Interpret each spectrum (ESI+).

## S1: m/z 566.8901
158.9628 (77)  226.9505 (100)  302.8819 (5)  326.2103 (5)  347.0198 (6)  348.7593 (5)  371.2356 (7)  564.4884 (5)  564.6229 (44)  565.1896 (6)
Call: Reads as inorganic or metal-containing ion. A better scan would help confirm this. Estimated probability 0.72. Retention 9.2 min.

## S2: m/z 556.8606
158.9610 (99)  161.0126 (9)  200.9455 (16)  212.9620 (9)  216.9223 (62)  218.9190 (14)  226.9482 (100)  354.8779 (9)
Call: Reads as inorganic or metal-containing ion. Estimated probability 0.80. Retention 9.4 min.

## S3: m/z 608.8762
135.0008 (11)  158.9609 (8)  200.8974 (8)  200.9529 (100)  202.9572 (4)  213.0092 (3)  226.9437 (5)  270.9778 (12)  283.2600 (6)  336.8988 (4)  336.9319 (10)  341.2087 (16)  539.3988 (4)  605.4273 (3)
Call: Reads as inorganic or metal-containing ion. Estimated probability 0.80. Retention 9.7 min.

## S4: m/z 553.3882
216.9134 (4)  263.1917 (6)  312.1713 (5)  313.1777 (100)[C15H30NaO3S+]  314.1807 (19)  315.1775 (5)  553.3887 (22)[precursor]
Call: Tentative composition C30H58NaO5S+. Estimated probability 0.71. Retention 8.9 min.
Structure candidates for C30H58O5S [M+Na]+, most likely first: Didodecyl 3,3'-sulphinylbispropionate, CCCCCCCCCCCCOC(=O)CC[S+]([O-])CCC(=O)OCCCCCCCCCCCC (0.37); not listed (0.63)

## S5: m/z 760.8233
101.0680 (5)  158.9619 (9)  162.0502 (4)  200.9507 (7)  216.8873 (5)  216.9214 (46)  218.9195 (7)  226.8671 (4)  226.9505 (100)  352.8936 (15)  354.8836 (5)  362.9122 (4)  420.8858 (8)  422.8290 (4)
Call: Reads as salt cluster ion (C10H10O20ClNa12+). Estimated probability 0.61. Retention 9.9 min.

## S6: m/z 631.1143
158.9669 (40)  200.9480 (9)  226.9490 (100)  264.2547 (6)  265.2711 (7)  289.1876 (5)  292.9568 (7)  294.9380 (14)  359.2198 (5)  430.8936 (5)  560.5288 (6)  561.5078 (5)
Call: Reads as inorganic or metal-containing ion. Estimated probability 0.80. Retention 9.8 min.

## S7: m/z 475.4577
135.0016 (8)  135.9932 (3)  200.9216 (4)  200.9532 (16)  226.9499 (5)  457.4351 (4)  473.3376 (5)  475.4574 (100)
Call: The ion is C29H60N2NaO+. Another ion of the same compound would help confirm this. Retention 9.6 min.

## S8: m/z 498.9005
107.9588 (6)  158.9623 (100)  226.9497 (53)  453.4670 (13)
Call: Reads as inorganic or metal-containing ion. A better scan would help confirm this. Estimated probability 0.78. Retention 9.6 min.

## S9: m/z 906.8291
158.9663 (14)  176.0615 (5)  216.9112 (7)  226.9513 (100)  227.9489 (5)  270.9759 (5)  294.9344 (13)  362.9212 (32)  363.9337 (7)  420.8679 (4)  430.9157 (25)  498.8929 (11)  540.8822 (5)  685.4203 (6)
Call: Reads as salt cluster ion (C13H13O26Na14+). Estimated probability 0.90. Retention 9.9 min.

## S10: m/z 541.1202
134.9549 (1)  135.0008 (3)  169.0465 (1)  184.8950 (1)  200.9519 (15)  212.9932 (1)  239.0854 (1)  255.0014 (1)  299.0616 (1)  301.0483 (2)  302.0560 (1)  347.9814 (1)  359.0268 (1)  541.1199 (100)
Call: Reads as siloxane background ion. A better scan would help confirm this. Estimated probability 0.91. Retention 9.3 min.

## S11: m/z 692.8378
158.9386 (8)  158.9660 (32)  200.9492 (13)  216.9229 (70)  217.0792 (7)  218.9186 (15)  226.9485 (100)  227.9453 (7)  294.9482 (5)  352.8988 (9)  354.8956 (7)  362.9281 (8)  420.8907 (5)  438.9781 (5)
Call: Reads as inorganic or metal-containing ion. Estimated probability 0.80. Retention 9.6 min.

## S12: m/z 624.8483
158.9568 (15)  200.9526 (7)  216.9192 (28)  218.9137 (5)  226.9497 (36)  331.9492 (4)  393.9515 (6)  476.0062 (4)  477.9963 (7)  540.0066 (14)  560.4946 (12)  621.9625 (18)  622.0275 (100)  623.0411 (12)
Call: Reads as inorganic or metal-containing ion. A better scan would help confirm this. Estimated probability 0.75. Retention 9.5 min.

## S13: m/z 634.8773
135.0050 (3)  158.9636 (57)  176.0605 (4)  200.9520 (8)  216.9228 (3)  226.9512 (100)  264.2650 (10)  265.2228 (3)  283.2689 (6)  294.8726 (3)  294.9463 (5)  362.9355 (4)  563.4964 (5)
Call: Reads as inorganic or metal-containing ion. A better scan would help confirm this. Estimated probability 0.78. Retention 9.6 min.

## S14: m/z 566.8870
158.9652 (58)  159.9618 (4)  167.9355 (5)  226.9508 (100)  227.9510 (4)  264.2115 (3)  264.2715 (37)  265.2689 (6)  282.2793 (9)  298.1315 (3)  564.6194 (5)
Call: Reads as salt cluster ion (C8O8F12Na5+). A better scan would help confirm this. Estimated probability 0.66. Retention 9.4 min.

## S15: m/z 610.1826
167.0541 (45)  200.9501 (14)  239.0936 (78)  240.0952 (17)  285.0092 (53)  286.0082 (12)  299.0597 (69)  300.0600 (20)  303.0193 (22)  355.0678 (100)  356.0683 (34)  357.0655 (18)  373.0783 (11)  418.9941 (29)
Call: Reads as siloxane background ion. Estimated probability 0.95. Retention 9.8 min.

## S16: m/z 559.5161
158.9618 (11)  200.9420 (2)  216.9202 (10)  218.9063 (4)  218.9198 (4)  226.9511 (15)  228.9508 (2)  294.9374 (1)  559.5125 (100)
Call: Reads as inorganic or metal-containing ion. Estimated probability 0.80. Retention 9.8 min.

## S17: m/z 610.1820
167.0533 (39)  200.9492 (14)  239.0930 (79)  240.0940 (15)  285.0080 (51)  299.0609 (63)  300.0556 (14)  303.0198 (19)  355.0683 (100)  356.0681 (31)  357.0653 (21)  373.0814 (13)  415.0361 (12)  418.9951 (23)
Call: Reads as siloxane background ion. A better scan would help confirm this. Estimated probability 0.93. Retention 9.8 min.

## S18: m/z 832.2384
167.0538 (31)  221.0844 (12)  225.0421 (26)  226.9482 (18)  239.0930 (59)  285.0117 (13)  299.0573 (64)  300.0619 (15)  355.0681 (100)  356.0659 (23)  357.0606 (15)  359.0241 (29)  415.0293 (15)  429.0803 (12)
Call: Reads as siloxane background ion. Estimated probability 0.95. Retention 9.0 min.

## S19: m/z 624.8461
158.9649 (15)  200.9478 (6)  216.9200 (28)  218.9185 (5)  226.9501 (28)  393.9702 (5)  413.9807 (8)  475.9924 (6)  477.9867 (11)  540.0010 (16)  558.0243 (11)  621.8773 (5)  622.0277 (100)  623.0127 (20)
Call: Reads as inorganic or metal-containing ion. A better scan would help confirm this. Estimated probability 0.77. Retention 9.3 min.

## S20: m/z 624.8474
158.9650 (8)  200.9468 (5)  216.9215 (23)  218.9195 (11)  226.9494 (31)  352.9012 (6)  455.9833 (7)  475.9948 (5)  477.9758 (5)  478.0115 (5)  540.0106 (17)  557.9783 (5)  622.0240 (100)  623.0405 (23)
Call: Reads as inorganic or metal-containing ion. A better scan would help confirm this. Estimated probability 0.78. Retention 9.4 min.

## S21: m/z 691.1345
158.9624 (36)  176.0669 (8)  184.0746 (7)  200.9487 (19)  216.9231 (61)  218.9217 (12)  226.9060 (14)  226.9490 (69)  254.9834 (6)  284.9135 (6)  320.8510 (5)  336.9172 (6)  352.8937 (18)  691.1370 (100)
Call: Reads as inorganic or metal-containing ion. Estimated probability 0.80. Retention 9.2 min.

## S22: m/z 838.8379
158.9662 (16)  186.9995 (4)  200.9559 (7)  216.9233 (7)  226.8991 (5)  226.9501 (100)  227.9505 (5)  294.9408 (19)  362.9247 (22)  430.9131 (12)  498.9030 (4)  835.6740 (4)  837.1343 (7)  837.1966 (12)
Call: Reads as salt cluster ion (C12H8O20F6Na11+). Estimated probability 0.89. Retention 9.7 min.

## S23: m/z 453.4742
186.2195 (32)[C12H28N+]  187.2231 (3)  214.2509 (39)[C14H32N+]  215.1975 (2)  215.2505 (7)  229.2319 (1)  242.2221 (1)  242.2820 (30)[C16H36N+]  243.2804 (4)[C15H35N2+]  257.2054 (1)  257.2574 (1)  453.4738 (100)[precursor]
Call: [M+H]+ of C29H60N2O; probably 1-dodecyl-3-hexadecylurea, CCCCCCCCCCCCCCCCNC(=O)NCCCCCCCCCCCC or a near isomer. Class: Organic carbonic acids and derivatives. Estimated probability 0.74. Retention 9.6 min.
Structure candidates for C29H60N2O [M+H]+, most likely first: 1-dodecyl-3-hexadecylurea, CCCCCCCCCCCCCCCCNC(=O)NCCCCCCCCCCCC (0.74); not listed (0.26)

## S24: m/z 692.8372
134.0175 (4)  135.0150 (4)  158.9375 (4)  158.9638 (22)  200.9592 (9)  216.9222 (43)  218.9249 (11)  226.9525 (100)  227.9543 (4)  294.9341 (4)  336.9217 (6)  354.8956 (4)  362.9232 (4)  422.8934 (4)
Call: Reads as inorganic or metal-containing ion. Estimated probability 0.80. Retention 9.9 min.

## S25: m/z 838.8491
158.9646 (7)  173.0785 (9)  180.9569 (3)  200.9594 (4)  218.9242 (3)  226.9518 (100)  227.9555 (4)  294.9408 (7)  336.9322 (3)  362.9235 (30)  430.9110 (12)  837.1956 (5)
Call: Reads as salt cluster ion (C12H8O20F6Na11+). Estimated probability 0.89. Retention 9.9 min.

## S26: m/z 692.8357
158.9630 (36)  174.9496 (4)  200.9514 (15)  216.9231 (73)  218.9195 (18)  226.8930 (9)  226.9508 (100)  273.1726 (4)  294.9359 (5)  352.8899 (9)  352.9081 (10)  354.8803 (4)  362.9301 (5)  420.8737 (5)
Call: Reads as inorganic or metal-containing ion. Estimated probability 0.80. Retention 10.0 min.

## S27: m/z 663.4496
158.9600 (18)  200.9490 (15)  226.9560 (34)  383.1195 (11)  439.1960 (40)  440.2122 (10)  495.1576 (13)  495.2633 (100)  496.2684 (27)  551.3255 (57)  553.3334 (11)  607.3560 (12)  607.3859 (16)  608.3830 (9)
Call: Ion C42H64O4P+, likely [M+H]+ of C42H63O4P; structure open. Much of the strong signal is not assigned to this ion. Retention 9.9 min.

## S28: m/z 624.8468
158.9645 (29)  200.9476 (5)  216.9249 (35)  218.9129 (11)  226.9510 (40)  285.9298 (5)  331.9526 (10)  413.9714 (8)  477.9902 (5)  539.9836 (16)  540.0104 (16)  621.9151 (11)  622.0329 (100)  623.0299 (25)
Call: Reads as inorganic or metal-containing ion. A better scan would help confirm this. Estimated probability 0.72. Retention 9.7 min.

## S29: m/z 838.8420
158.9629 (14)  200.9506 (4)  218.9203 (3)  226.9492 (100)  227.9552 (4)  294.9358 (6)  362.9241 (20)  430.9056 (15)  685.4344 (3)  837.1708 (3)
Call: Reads as salt cluster ion (C12H8O20F6Na11+). Estimated probability 0.89. Retention 9.9 min.

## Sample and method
Source given for the study: animalia
Acquired on: maXis
Preparation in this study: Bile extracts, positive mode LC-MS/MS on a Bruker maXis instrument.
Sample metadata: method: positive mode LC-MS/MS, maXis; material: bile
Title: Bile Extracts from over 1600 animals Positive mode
